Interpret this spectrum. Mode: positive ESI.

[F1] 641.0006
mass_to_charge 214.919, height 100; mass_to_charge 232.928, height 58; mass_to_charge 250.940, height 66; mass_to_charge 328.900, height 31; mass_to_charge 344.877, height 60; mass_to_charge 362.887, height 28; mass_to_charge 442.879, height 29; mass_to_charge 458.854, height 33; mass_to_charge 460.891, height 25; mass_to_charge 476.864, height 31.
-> Likely inorganic or metal-containing ion. (p = 0.65). Retention time: 0.2 min.

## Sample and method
Sample origin: Acinonyx jubatus
MS platform: maXis
Study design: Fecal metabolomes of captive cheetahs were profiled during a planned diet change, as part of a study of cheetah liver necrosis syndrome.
Treatment: beef-only diet
Extract: 50% methanol
Material: feces
Method: C18 UHPLC, maXis Q-TOF, positive mode
Dataset: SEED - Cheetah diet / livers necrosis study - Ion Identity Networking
Tags: cheetah, liver, diet, food, fecal
